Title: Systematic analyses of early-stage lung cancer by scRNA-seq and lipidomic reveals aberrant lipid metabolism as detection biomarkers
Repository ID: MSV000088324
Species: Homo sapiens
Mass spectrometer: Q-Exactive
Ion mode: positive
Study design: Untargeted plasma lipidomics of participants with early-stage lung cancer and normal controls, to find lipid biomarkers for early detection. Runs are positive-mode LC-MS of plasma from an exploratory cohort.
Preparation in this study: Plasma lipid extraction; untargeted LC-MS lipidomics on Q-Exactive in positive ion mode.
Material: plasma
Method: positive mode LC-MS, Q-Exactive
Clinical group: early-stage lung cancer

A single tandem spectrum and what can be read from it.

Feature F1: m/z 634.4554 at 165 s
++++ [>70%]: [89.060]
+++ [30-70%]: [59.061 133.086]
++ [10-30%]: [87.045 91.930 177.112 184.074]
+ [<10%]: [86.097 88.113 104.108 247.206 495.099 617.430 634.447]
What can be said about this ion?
[M+NH4]+ of C33H60O10; probably Nonoxynol-9, CCCCCCCCCc1ccc(OCCOCCOCCOCCOCCOCCOCCOCCOCCO)cc1 or a near isomer. This scan alone may not settle the call. Estimated probability 0.83.
Possible structures for C33H60O10 [M+NH4]+ (probability): Nonoxynol-9, CCCCCCCCCc1ccc(OCCOCCOCCOCCOCCOCCOCCOCCOCCO)cc1: 0.36 | CCC(C)CC(C)(CC)c1ccc(OCCOCCOCCOCCOCCOCCOCCOCCOCCO)cc1: 0.08 | CCC(C)CCC(CC)c1ccc(OCCOCCOCCOCCOCCOCCOCCOCCOCCO)cc1: 0.08 | CCCCCCC(C)(C)c1ccc(OCCOCCOCCOCCOCCOCCOCCOCCOCCO)cc1: 0.06 | CCCCCC(C)(CC)c1ccc(OCCOCCOCCOCCOCCOCCOCCOCCOCCO)cc1: 0.03 | none of these: 0.39
Fragment ions: 87.045: C4H7O2+ | 89.060: C4H9O2+ | 133.086: C6H13O3+ | 177.112: C8H17O4+ | 247.206: C17H27O+ | 617.430: C33H61O10+ loss of NH3
